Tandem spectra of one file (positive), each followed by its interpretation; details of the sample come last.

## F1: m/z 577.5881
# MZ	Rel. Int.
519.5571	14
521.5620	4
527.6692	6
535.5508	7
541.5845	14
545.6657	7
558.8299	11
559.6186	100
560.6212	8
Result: Tentative composition C39H77O2+. This scan alone may not settle the call. RT = 3983 s

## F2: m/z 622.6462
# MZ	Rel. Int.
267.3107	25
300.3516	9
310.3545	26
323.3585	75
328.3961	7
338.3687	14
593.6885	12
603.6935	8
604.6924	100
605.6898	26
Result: Tentative composition C41H84NO2+. This scan alone may not settle the call. RT = 3986 s

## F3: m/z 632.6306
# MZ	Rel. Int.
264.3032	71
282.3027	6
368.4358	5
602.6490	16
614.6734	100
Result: Ion formula C42H82NO2+; adduct and structure open. This scan alone may not settle the call. Much of the strong signal is not assigned to this ion. RT = 3991 s

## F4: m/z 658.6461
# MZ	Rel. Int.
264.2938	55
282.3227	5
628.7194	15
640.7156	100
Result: Ion formula C44H84NO2+; adduct and structure open. This scan alone may not settle the call. Much of the strong signal is not assigned to this ion. RT = 3993 s

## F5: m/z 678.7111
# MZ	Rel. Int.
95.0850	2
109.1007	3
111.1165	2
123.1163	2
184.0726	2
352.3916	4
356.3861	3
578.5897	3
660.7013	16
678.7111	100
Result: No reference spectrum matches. No confident formula. Mass differences fit H2O to 660.7013. Low-mass fragments fit 123.1163 C9H15+, 111.1165 C8H15+, 109.1007 C8H13+, 95.0850 C7H11+. RT = 3999 s

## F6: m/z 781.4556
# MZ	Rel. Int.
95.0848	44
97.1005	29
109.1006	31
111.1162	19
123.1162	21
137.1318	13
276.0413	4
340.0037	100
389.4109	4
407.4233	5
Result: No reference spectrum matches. No confident formula. Low-mass fragments fit 137.1318 C10H17+, 123.1162 C9H15+, 111.1162 C8H15+, 109.1006 C8H13+, 97.1005 C7H13+, 95.0848 C7H11+. RT = 4001 s

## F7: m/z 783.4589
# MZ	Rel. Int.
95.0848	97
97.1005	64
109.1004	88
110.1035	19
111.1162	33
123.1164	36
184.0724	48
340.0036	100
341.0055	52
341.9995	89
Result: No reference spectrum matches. No confident formula. Low-mass fragments fit 123.1164 C9H15+, 111.1162 C8H15+, 109.1004 C8H13+, 97.1005 C7H13+, 95.0848 C7H11+. RT = 4002 s

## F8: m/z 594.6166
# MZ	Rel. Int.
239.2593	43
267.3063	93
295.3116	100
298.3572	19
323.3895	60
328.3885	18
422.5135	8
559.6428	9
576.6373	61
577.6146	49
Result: Tentative composition C39H80NO2+. This scan alone may not settle the call. RT = 4003 s

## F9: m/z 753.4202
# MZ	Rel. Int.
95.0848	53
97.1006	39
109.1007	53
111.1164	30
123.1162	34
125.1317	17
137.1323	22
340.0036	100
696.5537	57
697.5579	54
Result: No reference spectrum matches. No confident formula. Low-mass fragments fit 137.1323 C10H17+, 125.1317 C9H17+, 123.1162 C9H15+, 111.1164 C8H15+, 109.1007 C8H13+, 97.1006 C7H13+, 95.0848 C7H11+. RT = 4020 s

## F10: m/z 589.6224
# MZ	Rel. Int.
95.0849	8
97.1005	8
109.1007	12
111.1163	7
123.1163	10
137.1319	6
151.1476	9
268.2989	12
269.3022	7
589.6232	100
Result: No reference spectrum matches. No confident formula. Low-mass fragments fit 151.1476 C11H19+, 137.1319 C10H17+, 123.1163 C9H15+, 111.1163 C8H15+, 109.1007 C8H13+, 97.1005 C7H13+, 95.0849 C7H11+. RT = 4023 s

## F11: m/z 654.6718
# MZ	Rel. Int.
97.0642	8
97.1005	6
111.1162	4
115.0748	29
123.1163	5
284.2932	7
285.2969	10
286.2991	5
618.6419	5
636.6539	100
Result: Tentative composition C42H88NO3+. RT = 4030 s

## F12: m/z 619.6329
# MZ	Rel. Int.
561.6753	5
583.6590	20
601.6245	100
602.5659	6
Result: Likely inorganic or metal-containing ion. RT = 4031 s

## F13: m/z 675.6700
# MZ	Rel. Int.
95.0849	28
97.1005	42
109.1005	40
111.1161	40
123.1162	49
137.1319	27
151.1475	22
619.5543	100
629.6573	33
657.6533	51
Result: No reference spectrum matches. No confident formula. Low-mass fragments fit 151.1475 C11H19+, 137.1319 C10H17+, 123.1162 C9H15+, 111.1161 C8H15+, 109.1005 C8H13+, 97.1005 C7H13+, 95.0849 C7H11+. RT = 4032 s

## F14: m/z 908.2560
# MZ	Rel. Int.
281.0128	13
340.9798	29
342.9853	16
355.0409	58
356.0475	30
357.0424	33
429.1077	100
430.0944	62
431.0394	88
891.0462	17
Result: Likely siloxane background ion. This scan alone may not settle the call. RT = 4038 s

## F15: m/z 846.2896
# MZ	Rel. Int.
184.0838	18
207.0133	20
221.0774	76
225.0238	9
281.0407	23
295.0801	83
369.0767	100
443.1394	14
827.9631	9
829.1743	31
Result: Likely siloxane background ion. This scan alone may not settle the call. RT = 4043 s

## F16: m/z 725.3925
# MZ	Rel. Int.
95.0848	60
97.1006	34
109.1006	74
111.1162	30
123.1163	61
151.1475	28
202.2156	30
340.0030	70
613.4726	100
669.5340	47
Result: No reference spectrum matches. No confident formula. Low-mass fragments fit 151.1475 C11H19+, 123.1163 C9H15+, 111.1162 C8H15+, 109.1006 C8H13+, 97.1006 C7H13+, 95.0848 C7H11+. RT = 4044 s

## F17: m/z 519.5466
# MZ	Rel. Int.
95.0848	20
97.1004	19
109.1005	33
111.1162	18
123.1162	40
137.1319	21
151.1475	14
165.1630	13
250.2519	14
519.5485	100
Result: Ion C36H71O+, likely [M+H]+ of C36H70O; structure open. RT = 4049 s.
Ranked candidates for C36H70O [M+H]+: hexatriacont-27-en-2-one, CCCCCCCCC=CCCCCCCCCCCCCCCCCCCCCCCCCC(C)=O 14%; hexatriacont-27-en-18-one, CCCCCCCCC=CCCCCCCCCC(=O)CCCCCCCCCCCCCCCCC 4%; other 82%
Fragment ions: 519.5485 = C36H71O+ precursor; 165.1630 = C12H21+; 151.1475 = C11H19+; 137.1319 = C10H17+; 123.1162 = C9H15+; 111.1162 = C8H15+; 109.1005 = C8H13+; 97.1004 = C7H13+; 95.0848 = C7H11+

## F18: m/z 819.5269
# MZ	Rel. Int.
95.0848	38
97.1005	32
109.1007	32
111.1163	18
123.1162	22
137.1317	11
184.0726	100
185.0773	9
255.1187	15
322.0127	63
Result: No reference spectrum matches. No confident formula. Low-mass fragments fit 137.1317 C10H17+, 123.1162 C9H15+, 111.1163 C8H15+, 109.1007 C8H13+, 97.1005 C7H13+, 95.0848 C7H11+. RT = 4052 s

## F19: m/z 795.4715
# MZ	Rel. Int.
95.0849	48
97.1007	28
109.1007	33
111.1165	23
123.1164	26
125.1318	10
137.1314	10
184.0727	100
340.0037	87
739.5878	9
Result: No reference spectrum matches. No confident formula. Low-mass fragments fit 137.1314 C10H17+, 125.1318 C9H17+, 123.1164 C9H15+, 111.1165 C8H15+, 109.1007 C8H13+, 97.1007 C7H13+, 95.0849 C7H11+. RT = 4053 s

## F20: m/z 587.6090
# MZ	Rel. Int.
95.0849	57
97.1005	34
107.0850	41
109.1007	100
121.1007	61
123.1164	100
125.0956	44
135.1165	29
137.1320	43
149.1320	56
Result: Tentative composition C41H79O+. Another ion of the same compound would help confirm this. RT = 4055 s.
Fragment ions: 149.1320 = C11H17+; 137.1320 = C10H17+; 135.1165 = C10H15+; 125.0956 = C8H13O+; 123.1164 = C9H15+; 121.1007 = C9H13+; 109.1007 = C8H13+; 107.0850 = C8H11+; 97.1005 = C7H13+; 95.0849 = C7H11+

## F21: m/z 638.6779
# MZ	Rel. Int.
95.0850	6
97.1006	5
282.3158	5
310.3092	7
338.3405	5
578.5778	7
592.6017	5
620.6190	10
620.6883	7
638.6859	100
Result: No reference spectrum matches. No confident formula. Low-mass fragments fit 97.1006 C7H13+, 95.0850 C7H11+. RT = 4058 s

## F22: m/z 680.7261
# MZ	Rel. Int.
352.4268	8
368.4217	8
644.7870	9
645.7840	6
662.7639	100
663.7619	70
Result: Likely inorganic or metal-containing ion. This scan alone may not settle the call. RT = 4060 s

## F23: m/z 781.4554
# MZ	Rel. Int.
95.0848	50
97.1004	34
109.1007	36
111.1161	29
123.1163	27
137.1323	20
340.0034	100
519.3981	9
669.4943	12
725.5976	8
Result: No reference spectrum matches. No confident formula. Low-mass fragments fit 137.1323 C10H17+, 123.1163 C9H15+, 111.1161 C8H15+, 109.1007 C8H13+, 97.1004 C7H13+, 95.0848 C7H11+. RT = 4062 s

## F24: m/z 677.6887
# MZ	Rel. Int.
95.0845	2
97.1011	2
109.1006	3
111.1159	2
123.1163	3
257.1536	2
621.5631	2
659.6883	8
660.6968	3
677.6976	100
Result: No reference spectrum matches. No confident formula. Low-mass fragments fit 123.1163 C9H15+, 111.1159 C8H15+, 109.1006 C8H13+, 97.1011 C7H13+, 95.0845 C7H11+. RT = 4067 s

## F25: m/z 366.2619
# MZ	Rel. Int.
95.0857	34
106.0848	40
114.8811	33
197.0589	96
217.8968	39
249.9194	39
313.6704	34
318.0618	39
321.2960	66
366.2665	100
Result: Tentative composition C21H36NO4+. RT = 4071 s

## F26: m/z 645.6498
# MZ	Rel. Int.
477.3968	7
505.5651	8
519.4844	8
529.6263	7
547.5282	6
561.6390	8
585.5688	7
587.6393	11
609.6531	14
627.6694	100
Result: Tentative composition C44H85O2+. This scan alone may not settle the call. RT = 4077 s

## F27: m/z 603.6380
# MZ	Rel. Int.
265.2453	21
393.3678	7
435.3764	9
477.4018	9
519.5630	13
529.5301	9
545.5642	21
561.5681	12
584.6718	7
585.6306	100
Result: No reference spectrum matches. Ranked ion formulas (unconfirmed): C42H83O+, score 0.40. RT = 4083 s

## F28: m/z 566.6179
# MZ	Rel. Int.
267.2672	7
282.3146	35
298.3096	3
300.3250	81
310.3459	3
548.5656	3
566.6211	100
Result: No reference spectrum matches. Ranked ion formulas (unconfirmed): C38H80NO+, score 0.38. RT = 4085 s

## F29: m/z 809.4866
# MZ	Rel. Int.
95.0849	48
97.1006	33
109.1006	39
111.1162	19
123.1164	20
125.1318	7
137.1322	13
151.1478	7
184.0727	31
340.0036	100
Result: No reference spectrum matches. No confident formula. Low-mass fragments fit 151.1478 C11H19+, 137.1322 C10H17+, 125.1318 C9H17+, 123.1164 C9H15+, 111.1162 C8H15+, 109.1006 C8H13+, 97.1006 C7H13+, 95.0849 C7H11+. RT = 4088 s

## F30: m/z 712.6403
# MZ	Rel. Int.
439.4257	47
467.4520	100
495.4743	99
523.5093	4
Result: Tentative composition C43H86NO6+. RT = 4093 s

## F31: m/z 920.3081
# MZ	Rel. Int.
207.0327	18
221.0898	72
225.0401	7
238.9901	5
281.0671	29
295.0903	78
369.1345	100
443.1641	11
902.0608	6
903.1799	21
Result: Likely siloxane background ion. This scan alone may not settle the call. RT = 4099 s

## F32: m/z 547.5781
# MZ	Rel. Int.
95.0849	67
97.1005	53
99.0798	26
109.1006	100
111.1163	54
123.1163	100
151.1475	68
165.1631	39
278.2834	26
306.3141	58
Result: Tentative composition C38H75O+. RT = 4105 s.
Fragment ions: 165.1631 = C12H21+; 151.1475 = C11H19+; 123.1163 = C9H15+; 111.1163 = C8H15+; 109.1006 = C8H13+; 99.0798 = C6H11O+; 97.1005 = C7H13+; 95.0849 = C7H11+

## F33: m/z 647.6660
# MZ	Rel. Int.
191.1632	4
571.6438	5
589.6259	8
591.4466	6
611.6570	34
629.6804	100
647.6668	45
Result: Tentative composition C44H87O2+. This scan alone may not settle the call. Much of the strong signal is not assigned to this ion. RT = 4106 s

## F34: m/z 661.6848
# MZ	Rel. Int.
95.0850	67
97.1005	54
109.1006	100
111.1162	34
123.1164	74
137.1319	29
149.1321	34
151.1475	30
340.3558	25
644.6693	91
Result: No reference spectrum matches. No confident formula. Low-mass fragments fit 151.1475 C11H19+, 149.1321 C11H17+, 137.1319 C10H17+, 123.1164 C9H15+, 111.1162 C8H15+, 109.1006 C8H13+, 97.1005 C7H13+, 95.0850 C7H11+. RT = 4107 s

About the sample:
Organism or sample type: Homo sapiens
Instrument: LTQ Orbitrap Velos
Method: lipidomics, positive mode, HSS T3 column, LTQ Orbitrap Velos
Treatment: icMERS-CoV infection
Time: 48 h
Extract: MPLEx chloroform phase (lipids)
Material: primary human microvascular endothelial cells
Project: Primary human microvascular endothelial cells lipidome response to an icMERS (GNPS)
